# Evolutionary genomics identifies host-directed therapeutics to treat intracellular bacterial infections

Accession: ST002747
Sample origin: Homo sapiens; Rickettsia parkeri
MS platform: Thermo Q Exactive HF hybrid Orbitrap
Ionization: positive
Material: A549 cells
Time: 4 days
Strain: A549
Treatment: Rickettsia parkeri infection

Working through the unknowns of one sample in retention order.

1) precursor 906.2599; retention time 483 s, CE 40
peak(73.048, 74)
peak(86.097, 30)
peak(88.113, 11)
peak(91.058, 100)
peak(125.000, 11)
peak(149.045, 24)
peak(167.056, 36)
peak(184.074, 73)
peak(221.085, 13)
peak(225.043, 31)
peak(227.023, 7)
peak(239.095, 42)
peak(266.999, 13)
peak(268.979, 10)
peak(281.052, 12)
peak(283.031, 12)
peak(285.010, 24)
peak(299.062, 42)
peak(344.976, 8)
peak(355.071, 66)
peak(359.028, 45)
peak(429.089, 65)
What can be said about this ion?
Low-mass fragments fit 88.113 C5H14N+, 86.097 C5H12N+. No confident formula. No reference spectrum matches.

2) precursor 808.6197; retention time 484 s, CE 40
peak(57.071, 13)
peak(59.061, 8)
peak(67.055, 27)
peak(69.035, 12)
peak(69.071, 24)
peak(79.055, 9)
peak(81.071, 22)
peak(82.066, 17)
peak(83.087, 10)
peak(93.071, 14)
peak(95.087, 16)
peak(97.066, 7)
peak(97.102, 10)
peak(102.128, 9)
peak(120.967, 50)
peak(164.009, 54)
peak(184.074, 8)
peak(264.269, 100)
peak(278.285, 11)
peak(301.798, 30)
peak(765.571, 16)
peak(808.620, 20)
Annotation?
Probably PE O-40:2, C45H88NO7P, as [M+Na]+. This ion alone may not settle the call.
Annotated peaks: 808.620 = precursor; 278.285 = C19H36N+; 264.269 = C16H35NNa+; 164.009 = C2H8NNaO4P+; 102.128 = C6H16N+; 97.102 = C7H13+; 97.066 = C6H9O+; 95.087 = C7H11+; 93.071 = C7H9+; 83.087 = C6H11+; 82.066 = C5H8N+; 81.071 = C6H9+; 79.055 = C6H7+; 69.071 = C5H9+; 69.035 = C4H5O+; 67.055 = C5H7+; 57.071 = C4H9+

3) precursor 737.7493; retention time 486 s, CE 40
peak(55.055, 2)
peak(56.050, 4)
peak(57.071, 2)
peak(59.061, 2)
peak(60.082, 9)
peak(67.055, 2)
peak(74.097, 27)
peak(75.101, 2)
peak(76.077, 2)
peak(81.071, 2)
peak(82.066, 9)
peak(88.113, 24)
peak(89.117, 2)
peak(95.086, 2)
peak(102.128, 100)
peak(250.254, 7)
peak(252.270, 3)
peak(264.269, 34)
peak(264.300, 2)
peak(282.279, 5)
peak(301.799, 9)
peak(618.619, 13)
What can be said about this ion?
Low-mass fragments fit 102.128 C6H16N+, 88.113 C5H14N+, 82.066 C5H8N+, 74.097 C4H12N+. No confident formula. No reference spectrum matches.

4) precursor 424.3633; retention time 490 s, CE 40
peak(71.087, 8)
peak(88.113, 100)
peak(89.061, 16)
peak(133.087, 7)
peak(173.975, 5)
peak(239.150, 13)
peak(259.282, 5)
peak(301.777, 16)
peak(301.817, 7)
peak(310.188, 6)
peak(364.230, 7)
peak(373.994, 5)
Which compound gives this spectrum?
Ion formula probably C22H50NO6+. Class: Organooxygen compounds.
Annotated peaks: 239.150 = C10H23O6+ loss of C12H27N; 71.087 = C5H11+

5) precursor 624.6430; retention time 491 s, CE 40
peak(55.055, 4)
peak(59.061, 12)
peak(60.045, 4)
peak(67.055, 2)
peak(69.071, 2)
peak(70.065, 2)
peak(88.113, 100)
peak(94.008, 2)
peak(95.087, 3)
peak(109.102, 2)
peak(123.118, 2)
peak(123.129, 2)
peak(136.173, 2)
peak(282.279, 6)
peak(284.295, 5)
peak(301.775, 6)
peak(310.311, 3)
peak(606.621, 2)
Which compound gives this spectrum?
Low-mass fragments fit 88.113 C5H14N+. Formula candidates: C44H82N+ (39% of fragment height). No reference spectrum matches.

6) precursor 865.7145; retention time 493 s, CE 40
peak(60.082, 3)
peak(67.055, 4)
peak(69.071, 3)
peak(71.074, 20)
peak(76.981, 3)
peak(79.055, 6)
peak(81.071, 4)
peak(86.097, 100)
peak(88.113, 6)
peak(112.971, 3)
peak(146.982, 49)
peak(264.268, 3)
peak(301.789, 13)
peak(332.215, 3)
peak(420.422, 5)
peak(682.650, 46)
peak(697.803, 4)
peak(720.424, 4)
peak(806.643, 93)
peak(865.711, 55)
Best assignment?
Low-mass fragments fit 88.113 C5H14N+, 86.097 C5H12N+, 79.055 C6H7+. No confident formula. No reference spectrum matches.

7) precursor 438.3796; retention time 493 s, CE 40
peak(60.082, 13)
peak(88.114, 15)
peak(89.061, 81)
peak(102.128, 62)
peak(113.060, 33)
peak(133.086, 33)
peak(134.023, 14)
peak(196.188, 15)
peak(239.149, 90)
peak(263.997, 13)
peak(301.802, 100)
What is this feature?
Ion formula probably C23H52NO6+. Class: Organooxygen compounds.
Annotated peaks: 239.149 = C10H23O6+ loss of C13H29N; 113.060 = C6H9O2+

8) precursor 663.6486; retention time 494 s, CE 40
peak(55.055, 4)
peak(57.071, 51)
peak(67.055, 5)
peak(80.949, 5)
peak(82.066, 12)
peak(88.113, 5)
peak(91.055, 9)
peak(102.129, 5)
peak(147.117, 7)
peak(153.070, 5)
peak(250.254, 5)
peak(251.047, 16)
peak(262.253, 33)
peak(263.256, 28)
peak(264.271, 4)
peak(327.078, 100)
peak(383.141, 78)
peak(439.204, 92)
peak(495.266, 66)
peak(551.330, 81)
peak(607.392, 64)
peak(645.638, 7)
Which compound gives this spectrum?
Composition C43H84NO3+; not identified further. What was isolated is the M+1 isotope of that ion. The spectrum may be mixed.

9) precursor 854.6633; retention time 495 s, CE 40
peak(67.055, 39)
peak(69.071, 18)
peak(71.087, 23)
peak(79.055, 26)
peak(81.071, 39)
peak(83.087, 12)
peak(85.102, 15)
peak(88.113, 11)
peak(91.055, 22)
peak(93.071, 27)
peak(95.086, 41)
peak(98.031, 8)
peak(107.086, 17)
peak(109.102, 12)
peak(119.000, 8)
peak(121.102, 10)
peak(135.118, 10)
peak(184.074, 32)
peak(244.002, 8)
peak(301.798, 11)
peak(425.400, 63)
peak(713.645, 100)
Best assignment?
Composition C49H93NO8P+; not identified further. Class: Glycerophospholipids.
Annotated peaks: 244.002 = C8H7NO6P+; 184.074 = C5H15NO4P+; 135.118 = C10H15+; 121.102 = C9H13+; 109.102 = C8H13+; 107.086 = C8H11+; 95.086 = C7H11+; 93.071 = C7H9+; 91.055 = C7H7+; 88.113 = C5H14N+; 85.102 = C6H13+; 83.087 = C6H11+; 81.071 = C6H9+; 79.055 = C6H7+; 71.087 = C5H11+; 69.071 = C5H9+; 67.055 = C5H7+

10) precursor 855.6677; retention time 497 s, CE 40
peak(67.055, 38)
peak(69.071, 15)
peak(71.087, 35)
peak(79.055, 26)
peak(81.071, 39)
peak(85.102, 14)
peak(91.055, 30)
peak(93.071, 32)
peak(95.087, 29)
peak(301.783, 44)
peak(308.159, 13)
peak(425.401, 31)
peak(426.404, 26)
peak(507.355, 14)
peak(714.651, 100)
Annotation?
Composition C49H93NO8P+; not identified further. Class: Glycerophospholipids. What was isolated is the M+1 isotope of that ion.

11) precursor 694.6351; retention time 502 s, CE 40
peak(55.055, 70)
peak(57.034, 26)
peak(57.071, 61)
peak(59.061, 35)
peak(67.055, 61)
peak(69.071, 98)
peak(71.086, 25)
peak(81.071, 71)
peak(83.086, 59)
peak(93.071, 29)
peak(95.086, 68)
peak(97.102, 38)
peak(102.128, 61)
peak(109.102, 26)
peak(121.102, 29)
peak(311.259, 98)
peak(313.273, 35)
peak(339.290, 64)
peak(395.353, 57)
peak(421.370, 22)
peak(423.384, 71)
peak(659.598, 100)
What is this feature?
Composition C43H84NO5+; not identified further. Class: Glycerolipids.
Annotated peaks: 421.370 = C27H49O3+; 121.102 = C9H13+; 109.102 = C8H13+; 97.102 = C7H13+; 95.086 = C7H11+; 93.071 = C7H9+; 83.086 = C6H11+; 81.071 = C6H9+; 71.086 = C5H11+; 69.071 = C5H9+; 67.055 = C5H7+; 57.071 = C4H9+; 57.034 = C3H5O+; 55.055 = C4H7+

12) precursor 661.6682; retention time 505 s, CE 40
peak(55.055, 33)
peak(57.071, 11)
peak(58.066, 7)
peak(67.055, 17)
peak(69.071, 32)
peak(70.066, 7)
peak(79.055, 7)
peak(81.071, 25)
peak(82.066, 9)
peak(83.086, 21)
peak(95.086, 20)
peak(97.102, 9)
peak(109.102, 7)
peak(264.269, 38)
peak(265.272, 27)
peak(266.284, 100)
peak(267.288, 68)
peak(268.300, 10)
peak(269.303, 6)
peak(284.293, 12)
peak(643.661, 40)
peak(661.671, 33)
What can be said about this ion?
Composition C44H86NO2+; not identified further. What was isolated is the M+1 isotope of that ion.

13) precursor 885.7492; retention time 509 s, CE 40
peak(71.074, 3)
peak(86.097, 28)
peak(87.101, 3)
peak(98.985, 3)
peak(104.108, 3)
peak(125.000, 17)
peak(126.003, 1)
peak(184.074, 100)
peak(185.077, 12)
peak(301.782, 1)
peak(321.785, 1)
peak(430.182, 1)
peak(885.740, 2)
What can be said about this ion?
Probably PC O-44:2, C52H102NO7P, as [M+H]+. What was isolated is the M+1 isotope of that ion.

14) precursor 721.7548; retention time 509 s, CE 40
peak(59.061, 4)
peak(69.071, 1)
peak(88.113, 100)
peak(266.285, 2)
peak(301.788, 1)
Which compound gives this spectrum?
Formula candidates: C47H97N2O2+ (77% of fragment height). Assuming C47H97N2O2+: fragment formulas: 88.113 C5H14N+, 59.061 C2H7N2+. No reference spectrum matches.

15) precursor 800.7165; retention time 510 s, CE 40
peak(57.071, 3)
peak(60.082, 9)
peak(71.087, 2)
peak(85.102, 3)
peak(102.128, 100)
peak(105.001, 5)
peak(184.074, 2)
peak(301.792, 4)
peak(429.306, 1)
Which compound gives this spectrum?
Low-mass fragments fit 102.128 C6H16N+, 60.082 C3H10N+. No confident formula. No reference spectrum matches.

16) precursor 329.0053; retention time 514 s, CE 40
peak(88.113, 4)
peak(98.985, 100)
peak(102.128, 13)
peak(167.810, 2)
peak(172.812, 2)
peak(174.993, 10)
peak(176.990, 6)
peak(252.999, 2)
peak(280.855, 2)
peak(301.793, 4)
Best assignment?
Tentatively Tris(1-chloro-2-propyl)phosphate, CC(CCl)OP(=O)(OC(C)CCl)OC(C)CCl or a related isomer (C9H18Cl3O4P, [M+H]+). Class: Organic phosphoric acids and derivatives. What was isolated is the M+2 isotope of that ion.

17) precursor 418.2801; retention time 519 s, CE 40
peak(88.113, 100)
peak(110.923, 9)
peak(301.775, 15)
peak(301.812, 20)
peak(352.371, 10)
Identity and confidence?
Low-mass fragments fit 88.113 C5H14N+. Formula candidates: C21H40NO7+ (41% of fragment height). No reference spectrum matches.

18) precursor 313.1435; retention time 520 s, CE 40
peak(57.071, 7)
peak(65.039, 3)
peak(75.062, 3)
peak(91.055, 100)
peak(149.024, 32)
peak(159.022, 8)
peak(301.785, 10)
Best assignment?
[M+H]+ of C19H20O4; probably Benzyl butyl phthalate, CCCCOC(=O)c1ccccc1C(=O)OCc1ccccc1 or a near isomer. Class: Benzene and substituted derivatives.
Annotated peaks: 149.024 = C8H5O3+ loss of C11H16O; 91.055 = C7H7+; 57.071 = C4H9+
Chance of each structure for C19H20O4 [M+H]+: Benzyl butyl phthalate, CCCCOC(=O)c1ccccc1C(=O)OCc1ccccc1 0.81; none of these 0.19

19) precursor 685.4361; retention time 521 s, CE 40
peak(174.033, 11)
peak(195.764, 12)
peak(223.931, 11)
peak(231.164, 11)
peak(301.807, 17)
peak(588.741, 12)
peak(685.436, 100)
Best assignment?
Composition C42H63NaO4P+; not identified further. This ion alone may not settle the call.

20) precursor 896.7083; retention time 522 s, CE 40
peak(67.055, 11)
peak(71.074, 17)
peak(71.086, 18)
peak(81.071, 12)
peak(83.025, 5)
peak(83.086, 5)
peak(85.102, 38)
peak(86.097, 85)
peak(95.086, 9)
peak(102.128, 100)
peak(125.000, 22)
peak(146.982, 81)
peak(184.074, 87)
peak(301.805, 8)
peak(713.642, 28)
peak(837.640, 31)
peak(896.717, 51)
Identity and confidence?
Probably PC 42:0, C50H100NO8P, as [M+Na]+.
Annotated peaks: 896.717 = precursor; 837.640 = C47H91NaO8P+ loss of C3H9N; 146.982 = C2H5NaO4P+; 102.128 = C6H16N+; 95.086 = C7H11+; 86.097 = C5H12N+; 85.102 = C6H13+; 83.086 = C6H11+; 81.071 = C6H9+; 71.086 = C5H11+; 67.055 = C5H7+

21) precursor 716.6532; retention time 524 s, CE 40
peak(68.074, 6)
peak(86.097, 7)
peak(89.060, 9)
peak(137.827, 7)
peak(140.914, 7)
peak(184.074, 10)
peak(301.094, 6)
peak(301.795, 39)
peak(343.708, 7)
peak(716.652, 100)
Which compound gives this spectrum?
Low-mass fragments fit 89.060 C4H9O2+, 86.097 C5H12N+. No confident formula. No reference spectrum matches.

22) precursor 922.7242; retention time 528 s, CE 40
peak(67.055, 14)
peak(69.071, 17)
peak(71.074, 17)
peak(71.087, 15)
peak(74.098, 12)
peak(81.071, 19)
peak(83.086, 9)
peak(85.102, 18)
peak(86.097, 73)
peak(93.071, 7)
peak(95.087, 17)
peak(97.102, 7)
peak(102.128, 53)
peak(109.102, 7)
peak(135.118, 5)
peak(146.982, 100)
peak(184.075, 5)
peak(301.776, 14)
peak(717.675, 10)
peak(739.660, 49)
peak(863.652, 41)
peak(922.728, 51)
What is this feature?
Probably PC 44:1, C52H102NO8P, as [M+Na]+.
Annotated peaks: 922.728 = precursor; 717.675 = C45H90NaO4+; 146.982 = C2H5NaO4P+; 135.118 = C10H15+; 109.102 = C8H13+; 102.128 = C6H16N+; 97.102 = C7H13+; 95.087 = C7H11+; 93.071 = C7H9+; 86.097 = C5H12N+; 85.102 = C6H13+; 83.086 = C6H11+; 81.071 = C6H9+; 74.098 = C4H12N+; 71.087 = C5H11+; 69.071 = C5H9+; 67.055 = C5H7+
